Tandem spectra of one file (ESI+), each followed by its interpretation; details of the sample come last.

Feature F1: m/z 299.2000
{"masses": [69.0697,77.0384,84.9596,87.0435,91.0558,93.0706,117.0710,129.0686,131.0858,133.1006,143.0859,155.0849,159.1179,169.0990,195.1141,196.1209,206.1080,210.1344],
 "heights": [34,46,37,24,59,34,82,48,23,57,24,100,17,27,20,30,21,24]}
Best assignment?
The ion is C20H27O2+. Retention time: 472 s.

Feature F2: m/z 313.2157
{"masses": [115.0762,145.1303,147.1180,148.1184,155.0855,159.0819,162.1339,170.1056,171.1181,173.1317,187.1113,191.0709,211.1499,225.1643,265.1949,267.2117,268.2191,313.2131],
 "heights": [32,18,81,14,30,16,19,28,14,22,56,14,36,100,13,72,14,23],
 "assignment": ["C6H11O2+","","","","C12H11+","","","","","C13H17+","C13H15O+","","","C17H21+ (loss of C4H8O2)","C20H25+ (loss of CH4O2)","C20H27+ (loss of CH2O2)","C20H28+•","C21H29O2+ precursor"]}
What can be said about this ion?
C21H29O2+; most likely C21H28O2 as [M+H]+. No structure assigned. Retention time: 476 s.

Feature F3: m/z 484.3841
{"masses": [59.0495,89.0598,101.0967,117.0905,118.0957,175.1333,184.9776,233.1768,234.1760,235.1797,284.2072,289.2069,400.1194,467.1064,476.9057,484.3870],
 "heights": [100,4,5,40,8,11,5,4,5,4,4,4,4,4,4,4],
 "assignment": ["C3H7O+","","C6H13O+","C6H13O2+","","C9H19O3+","","","","","","","","","","C24H54NO8+ precursor"]}
Best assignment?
C24H54NO8+; most likely C24H50O8 as [M+NH4]+. No structure assigned. Class: Organooxygen compounds. This scan alone may not settle the call. Retention time: 468 s.
Candidates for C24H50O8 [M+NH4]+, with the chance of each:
0.27 CCCOC(C)COC(C)COC(C)COC(C)COC(C)COC(C)COC(C)CO
0.11 CC(O)COC(C)COC(C)COC(C)COC(C)COC(C)COC(C)COC(C)C (in silico)
0.62 none of these

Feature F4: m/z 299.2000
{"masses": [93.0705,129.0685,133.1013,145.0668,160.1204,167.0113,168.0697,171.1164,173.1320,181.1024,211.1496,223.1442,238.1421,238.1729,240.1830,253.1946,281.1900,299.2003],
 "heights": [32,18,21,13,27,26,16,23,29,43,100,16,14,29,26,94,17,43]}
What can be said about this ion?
C20H27O2+; most likely C20H26O2 as [M+H]+. No structure assigned. Retention time: 477 s.

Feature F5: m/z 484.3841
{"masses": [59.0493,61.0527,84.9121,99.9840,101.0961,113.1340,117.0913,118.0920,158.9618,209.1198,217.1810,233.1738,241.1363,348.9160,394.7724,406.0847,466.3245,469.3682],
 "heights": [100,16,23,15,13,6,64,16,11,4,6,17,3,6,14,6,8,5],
 "assignment": ["C3H7O+","","","","C6H13O+","","C6H13O2+","","","","","C12H25O4+","","","","","",""]}
What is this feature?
C24H54NO8+; most likely C24H50O8 as [M+NH4]+. No structure assigned. Class: Organooxygen compounds. This scan alone may not settle the call. Retention time: 471 s.
Candidates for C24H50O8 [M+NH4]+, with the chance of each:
0.27 CCCOC(C)COC(C)COC(C)COC(C)COC(C)COC(C)COC(C)CO
0.11 CC(O)COC(C)COC(C)COC(C)COC(C)COC(C)COC(C)COC(C)C (in silico)
0.62 none of these

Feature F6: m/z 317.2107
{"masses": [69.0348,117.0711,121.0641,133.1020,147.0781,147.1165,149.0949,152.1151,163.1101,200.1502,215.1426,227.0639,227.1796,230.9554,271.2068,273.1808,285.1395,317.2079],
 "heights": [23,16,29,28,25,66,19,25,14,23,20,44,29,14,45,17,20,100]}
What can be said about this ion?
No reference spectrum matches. No confident formula. By mass alone: 147.1165 C11H15+, 133.1020 C10H13+. Retention time: 471 s.

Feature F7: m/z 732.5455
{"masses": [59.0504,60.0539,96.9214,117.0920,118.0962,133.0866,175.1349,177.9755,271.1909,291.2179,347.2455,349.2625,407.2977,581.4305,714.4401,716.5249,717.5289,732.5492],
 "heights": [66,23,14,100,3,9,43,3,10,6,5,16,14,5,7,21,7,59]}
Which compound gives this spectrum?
Best ion formula, uncertain: C36H78NO13+. Retention time: 476 s.

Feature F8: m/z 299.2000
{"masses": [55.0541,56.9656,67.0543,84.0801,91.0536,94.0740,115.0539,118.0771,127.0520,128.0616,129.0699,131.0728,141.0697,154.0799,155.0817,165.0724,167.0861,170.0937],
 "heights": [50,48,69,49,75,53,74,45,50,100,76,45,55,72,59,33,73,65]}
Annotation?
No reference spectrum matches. No confident formula. By mass alone: 141.0697 C11H9+, 129.0699 C10H9+, 115.0539 C9H7+, 91.0536 C7H7+, 84.0801 C5H10N+, 67.0543 C5H7+, 55.0541 C4H7+. Retention time: 474 s.

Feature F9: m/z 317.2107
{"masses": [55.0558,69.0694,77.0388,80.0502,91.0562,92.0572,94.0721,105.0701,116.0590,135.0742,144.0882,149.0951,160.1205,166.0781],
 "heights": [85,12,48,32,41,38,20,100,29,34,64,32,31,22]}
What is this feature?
The ion is C20H29O3+. Much of the strong signal is not assigned to this ion. Retention time: 471 s.

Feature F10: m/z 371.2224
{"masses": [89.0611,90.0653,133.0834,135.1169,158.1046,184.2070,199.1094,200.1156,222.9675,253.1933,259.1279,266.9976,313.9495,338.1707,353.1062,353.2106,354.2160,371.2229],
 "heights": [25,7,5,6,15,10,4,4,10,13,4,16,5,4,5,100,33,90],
 "assignment": ["","","","C10H15+","","","","","","C19H25+","","","","","","C23H29O3+ (loss of H2O)","","C23H31O4+ precursor"]}
Best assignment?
The ion is C23H31O4+. This scan alone may not settle the call. Retention time: 476 s.

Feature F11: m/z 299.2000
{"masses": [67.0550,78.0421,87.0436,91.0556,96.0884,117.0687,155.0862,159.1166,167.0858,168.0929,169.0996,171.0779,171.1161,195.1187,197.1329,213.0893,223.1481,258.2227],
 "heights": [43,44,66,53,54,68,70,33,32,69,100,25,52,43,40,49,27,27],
 "assignment": ["C5H7+","","C4H7O2+","","","C9H9+","C12H11+","C12H15+","C13H11+","C13H12+•","","","C13H15+","","C15H17+","C14H13O2+ (loss of C6H14)","C17H19+ (loss of C3H8O2)",""]}
Identity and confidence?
Best ion formula, uncertain: C20H27O2+. Retention time: 477 s.
Candidates, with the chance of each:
0.09 COC(=O)C1CC=C(C)C(CC=C(C)C)C1c1ccccc1 as [M+H]+
0.05 CC(C)(O)c1ccc2c(c1)CCC1C(C)(C(=O)O)CCCC21C as [M+H-H2O]+
0.03 COC(=O)C1C(CC=C(C)C)C(C)=CCC1c1ccccc1 as [M+H]+
0.83 none of these

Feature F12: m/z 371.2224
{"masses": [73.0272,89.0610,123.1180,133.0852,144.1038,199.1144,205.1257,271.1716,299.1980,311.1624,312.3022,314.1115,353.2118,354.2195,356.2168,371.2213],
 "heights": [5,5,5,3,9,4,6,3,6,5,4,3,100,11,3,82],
 "assignment": ["","","","","","","","","","C20H23O3+ (loss of C3H8O)","","","C23H29O3+ (loss of H2O)","C23H30O3+•","","C23H31O4+ precursor"]}
What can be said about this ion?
Best ion formula, uncertain: C23H31O4+. Retention time: 474 s.

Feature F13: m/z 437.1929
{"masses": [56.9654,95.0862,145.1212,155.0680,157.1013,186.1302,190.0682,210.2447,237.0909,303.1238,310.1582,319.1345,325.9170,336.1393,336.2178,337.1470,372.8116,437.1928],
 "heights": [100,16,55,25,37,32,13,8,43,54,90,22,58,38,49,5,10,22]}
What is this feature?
Best ion formula, uncertain: C24H30NaO6+. This scan alone may not settle the call. Retention time: 470 s.

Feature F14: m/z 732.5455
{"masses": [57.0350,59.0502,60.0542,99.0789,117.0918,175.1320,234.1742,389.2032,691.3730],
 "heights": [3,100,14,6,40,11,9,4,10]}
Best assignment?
Best ion formula, uncertain: C36H78NO13+. This scan alone may not settle the call. Retention time: 476 s.

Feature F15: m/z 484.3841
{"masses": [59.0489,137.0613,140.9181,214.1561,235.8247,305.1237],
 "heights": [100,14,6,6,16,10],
 "assignment": ["C3H7O+","","","","",""]}
Identity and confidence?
C24H54NO8+; most likely C24H50O8 as [M+NH4]+. No structure assigned. Class: Organooxygen compounds. This scan alone may not settle the call. Retention time: 473 s.
Candidates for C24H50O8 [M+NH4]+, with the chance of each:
0.27 CCCOC(C)COC(C)COC(C)COC(C)COC(C)COC(C)COC(C)CO
0.11 CC(O)COC(C)COC(C)COC(C)COC(C)COC(C)COC(C)COC(C)C (in silico)
0.62 none of these

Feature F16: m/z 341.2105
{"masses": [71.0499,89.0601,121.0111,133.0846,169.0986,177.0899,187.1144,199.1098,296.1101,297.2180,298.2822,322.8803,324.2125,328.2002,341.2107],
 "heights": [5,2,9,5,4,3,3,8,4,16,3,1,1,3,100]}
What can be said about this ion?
The ion is C22H29O3+. This scan alone may not settle the call. Retention time: 475 s.

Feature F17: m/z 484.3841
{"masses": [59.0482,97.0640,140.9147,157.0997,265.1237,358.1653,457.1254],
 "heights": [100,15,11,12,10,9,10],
 "assignment": ["C3H7O+","C6H9O+","","","","",""]}
Best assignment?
C24H54NO8+; most likely C24H50O8 as [M+NH4]+. No structure assigned. Class: Organooxygen compounds. This scan alone may not settle the call. Retention time: 473 s.
Candidates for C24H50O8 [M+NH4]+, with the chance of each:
0.27 CCCOC(C)COC(C)COC(C)COC(C)COC(C)COC(C)COC(C)CO
0.11 CC(O)COC(C)COC(C)COC(C)COC(C)COC(C)COC(C)COC(C)C (in silico)
0.62 none of these

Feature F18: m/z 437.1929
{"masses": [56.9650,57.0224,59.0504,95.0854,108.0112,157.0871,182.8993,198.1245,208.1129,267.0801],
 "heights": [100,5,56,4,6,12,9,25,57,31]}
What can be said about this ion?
Best ion formula, uncertain: C24H30NaO6+. This scan alone may not settle the call. Much of the strong signal is not assigned to this ion. Retention time: 475 s.

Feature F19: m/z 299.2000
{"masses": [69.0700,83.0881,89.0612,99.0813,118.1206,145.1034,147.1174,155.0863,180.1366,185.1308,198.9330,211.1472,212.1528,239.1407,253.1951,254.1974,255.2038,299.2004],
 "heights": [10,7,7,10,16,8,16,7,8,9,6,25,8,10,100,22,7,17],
 "assignment": ["C5H9+","","","C6H11O+","","","C11H15+","C12H11+","","","","C16H19+ (loss of C4H8O2)","","","C19H25+ (loss of CH2O2)","","","C20H27O2+ precursor"]}
Identity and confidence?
C20H27O2+; most likely C20H26O2 as [M+H]+. No structure assigned. Class: Prenol lipids. Retention time: 471 s.

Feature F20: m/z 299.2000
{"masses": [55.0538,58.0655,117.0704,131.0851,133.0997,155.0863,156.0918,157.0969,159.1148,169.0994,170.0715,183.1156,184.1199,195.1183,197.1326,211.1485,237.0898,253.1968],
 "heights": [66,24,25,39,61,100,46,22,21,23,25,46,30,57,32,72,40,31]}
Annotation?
The ion is C20H27O2+. Retention time: 474 s.

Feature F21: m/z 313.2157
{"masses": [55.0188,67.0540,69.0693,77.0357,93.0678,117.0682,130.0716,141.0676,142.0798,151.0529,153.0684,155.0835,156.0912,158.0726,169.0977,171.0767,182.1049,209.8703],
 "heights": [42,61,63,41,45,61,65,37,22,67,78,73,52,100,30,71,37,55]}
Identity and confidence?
C21H29O2+; most likely C21H28O2 as [M+H]+. No structure assigned. Much of the strong signal is not assigned to this ion. Retention time: 470 s.

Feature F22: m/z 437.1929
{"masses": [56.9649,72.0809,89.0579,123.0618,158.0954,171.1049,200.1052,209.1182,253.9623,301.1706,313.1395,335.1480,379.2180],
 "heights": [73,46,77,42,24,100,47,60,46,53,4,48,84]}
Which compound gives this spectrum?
Best ion formula, uncertain: C24H30NaO6+. This scan alone may not settle the call. Much of the strong signal is not assigned to this ion. Retention time: 467 s.

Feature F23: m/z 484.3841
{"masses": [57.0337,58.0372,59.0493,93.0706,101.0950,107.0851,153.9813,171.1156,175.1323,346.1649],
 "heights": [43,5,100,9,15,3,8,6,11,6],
 "assignment": ["C3H5O+","","C3H7O+","C7H9+","C6H13O+","","","C13H15+","C9H19O3+",""]}
Best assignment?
C24H54NO8+; most likely C24H50O8 as [M+NH4]+. No structure assigned. Class: Organooxygen compounds. This scan alone may not settle the call. Retention time: 471 s.
Candidates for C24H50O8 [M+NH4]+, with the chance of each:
0.27 CCCOC(C)COC(C)COC(C)COC(C)COC(C)COC(C)COC(C)CO
0.11 CC(O)COC(C)COC(C)COC(C)COC(C)COC(C)COC(C)COC(C)C (in silico)
0.62 none of these

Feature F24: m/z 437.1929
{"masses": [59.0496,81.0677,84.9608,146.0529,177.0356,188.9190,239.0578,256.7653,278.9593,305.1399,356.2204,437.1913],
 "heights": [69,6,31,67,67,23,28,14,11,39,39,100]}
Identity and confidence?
Best ion formula, uncertain: C24H30NaO6+. This scan alone may not settle the call. Retention time: 467 s.

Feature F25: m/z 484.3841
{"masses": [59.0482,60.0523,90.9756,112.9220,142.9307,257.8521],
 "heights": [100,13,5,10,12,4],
 "assignment": ["C3H7O+","","","","",""]}
What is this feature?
C24H54NO8+; most likely C24H50O8 as [M+NH4]+. No structure assigned. Class: Organooxygen compounds. This scan alone may not settle the call. Retention time: 469 s.
Candidates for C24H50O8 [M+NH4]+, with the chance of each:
0.27 CCCOC(C)COC(C)COC(C)COC(C)COC(C)COC(C)COC(C)CO
0.11 CC(O)COC(C)COC(C)COC(C)COC(C)COC(C)COC(C)COC(C)C (in silico)
0.62 none of these

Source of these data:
Acquired on: 6545 Q-TOF LC/MS
Sample: run type: blank
Data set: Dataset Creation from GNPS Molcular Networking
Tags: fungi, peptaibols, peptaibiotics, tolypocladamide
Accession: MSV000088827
